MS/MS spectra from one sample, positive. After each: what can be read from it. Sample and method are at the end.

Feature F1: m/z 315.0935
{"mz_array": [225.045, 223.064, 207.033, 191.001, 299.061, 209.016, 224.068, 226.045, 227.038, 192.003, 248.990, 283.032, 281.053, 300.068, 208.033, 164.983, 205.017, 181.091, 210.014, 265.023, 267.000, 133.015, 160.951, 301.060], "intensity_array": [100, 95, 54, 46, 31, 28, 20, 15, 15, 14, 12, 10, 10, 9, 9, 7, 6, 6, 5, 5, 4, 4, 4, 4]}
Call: Likely siloxane background ion. Observed at 6.0 min.

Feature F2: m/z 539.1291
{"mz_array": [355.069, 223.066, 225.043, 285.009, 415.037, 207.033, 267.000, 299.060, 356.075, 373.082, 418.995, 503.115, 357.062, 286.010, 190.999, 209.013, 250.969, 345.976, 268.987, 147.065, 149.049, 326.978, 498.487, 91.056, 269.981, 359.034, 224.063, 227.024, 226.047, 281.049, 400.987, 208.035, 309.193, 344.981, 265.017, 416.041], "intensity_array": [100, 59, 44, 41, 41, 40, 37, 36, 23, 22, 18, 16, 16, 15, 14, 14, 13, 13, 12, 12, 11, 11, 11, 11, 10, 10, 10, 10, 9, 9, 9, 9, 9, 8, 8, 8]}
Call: Likely siloxane background ion. Observed at 6.1 min.

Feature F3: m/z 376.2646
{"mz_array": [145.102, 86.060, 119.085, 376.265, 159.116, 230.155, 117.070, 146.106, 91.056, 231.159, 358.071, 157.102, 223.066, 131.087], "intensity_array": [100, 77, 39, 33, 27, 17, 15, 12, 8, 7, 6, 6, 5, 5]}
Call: Ion formula probably C26H34NO+. Observed at 6.1 min.
Annotated peaks: 86.060 = C4H8NO+ | 117.070 = C9H9+ | 119.085 = C9H11+ | 145.102 = C11H13+ | 157.102 = C12H13+ | 159.116 = C12H15+ | 230.155 = C15H20NO+ | 376.265 = precursor

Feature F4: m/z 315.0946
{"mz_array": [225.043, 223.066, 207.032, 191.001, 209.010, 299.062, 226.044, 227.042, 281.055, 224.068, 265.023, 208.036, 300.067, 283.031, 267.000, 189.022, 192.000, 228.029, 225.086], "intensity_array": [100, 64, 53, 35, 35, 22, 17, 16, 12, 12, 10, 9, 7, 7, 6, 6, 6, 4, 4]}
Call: Likely siloxane background ion. Observed at 6.1 min.

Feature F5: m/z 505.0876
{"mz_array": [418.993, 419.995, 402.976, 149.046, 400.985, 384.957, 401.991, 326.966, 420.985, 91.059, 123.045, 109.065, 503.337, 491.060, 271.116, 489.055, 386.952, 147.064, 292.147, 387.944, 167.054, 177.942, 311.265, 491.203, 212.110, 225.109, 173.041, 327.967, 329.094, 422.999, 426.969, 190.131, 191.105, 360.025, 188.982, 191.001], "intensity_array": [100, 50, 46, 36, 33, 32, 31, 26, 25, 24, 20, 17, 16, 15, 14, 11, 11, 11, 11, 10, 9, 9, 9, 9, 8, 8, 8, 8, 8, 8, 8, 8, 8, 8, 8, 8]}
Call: Low-mass fragments fit 123.045 C7H7O2+. Observed at 6.1 min.

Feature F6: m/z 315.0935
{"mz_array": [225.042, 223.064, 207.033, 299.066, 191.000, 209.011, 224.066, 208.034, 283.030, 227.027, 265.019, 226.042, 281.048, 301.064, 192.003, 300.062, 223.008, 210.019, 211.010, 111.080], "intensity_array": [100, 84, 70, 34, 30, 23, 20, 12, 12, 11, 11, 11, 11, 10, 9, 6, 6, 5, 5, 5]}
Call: Likely siloxane background ion. Observed at 6.1 min.

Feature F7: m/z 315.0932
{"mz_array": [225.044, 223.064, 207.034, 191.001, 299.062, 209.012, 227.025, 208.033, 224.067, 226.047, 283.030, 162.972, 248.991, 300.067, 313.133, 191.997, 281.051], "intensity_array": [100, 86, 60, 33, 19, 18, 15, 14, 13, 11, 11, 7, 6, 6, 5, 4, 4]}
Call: Likely siloxane background ion. Observed at 6.1 min.

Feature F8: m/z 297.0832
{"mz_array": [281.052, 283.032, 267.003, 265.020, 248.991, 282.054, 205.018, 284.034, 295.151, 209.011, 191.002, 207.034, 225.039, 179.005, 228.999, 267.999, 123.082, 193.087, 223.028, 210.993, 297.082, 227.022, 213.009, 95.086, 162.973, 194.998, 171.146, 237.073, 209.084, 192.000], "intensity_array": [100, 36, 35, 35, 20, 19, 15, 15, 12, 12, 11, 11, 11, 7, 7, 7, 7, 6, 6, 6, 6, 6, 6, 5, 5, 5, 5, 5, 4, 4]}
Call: Ion formula probably C12H13F3N2NaO2+. This scan alone may not settle the call. Much of the strong signal is not assigned to this ion. Observed at 6.2 min.

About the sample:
Source: Eggerthella lenta
Instrument: maXis
Study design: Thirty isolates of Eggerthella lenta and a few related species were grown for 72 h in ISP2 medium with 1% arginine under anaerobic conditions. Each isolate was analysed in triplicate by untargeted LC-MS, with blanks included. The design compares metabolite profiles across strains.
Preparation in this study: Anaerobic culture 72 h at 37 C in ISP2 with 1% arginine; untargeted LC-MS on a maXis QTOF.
Strain: CC86D54
Medium: ISP2 with 1% arginine
Setting: anaerobic, 37 C
Time: 72 h
Method: maXis
Data set: UCSF E lenta cultures of 30 isolates
Tags: culture
MassIVE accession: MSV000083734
